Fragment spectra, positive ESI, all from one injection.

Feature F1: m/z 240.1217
moz 136.0749, rel 100, id C8H10NO+; moz 68.0483, rel 35, id C2H7NNa+; moz 118.0655, rel 28, id C8H8N+; moz 80.0483, rel 22, id C3H7NNa+; moz 224.0968, rel 14; moz 69.0356, rel 10; moz 84.9605, rel 6
What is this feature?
Ion C10H19NNaO4+, likely [M+Na]+ of C10H19NO4; structure open. Likely class: Carboxylic acids and derivatives. Another ion of the same compound would help confirm this. RT 13.4 min.

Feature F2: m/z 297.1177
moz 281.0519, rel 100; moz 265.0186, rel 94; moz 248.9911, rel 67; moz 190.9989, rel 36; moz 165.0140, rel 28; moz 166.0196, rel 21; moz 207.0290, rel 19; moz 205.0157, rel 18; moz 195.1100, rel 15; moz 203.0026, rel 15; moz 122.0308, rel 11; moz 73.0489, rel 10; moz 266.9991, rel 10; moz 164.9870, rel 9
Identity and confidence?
Best ion formula, uncertain: C14H18NO6+. What was isolated is the M+1 isotope of that ion. RT 13.4 min.

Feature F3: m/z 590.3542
moz 215.1389, rel 100, id C10H19N2O3+; moz 590.3496, rel 49, id C30H48N5O7+ (precursor); moz 277.1541, rel 32; moz 396.1542, rel 28, id C16H22N5O7+; moz 493.1939, rel 23; moz 249.1568, rel 22, id C9H21N4O4+; moz 354.1475, rel 22, id C21H22O5+•; moz 241.0966, rel 14; moz 376.2229, rel 14, id C20H30N3O4+; moz 382.1580, rel 11; moz 70.0654, rel 10, id C4H8N+; moz 197.1275, rel 10; moz 263.1316, rel 9; moz 572.2988, rel 9
Annotation?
Best ion formula, uncertain: C30H48N5O7+. RT 13.4 min.

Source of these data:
Source given for the study: vinegar
Acquired on: Agilent 5977B,  TripleTOF5600
Material: commercial vinegar
Study: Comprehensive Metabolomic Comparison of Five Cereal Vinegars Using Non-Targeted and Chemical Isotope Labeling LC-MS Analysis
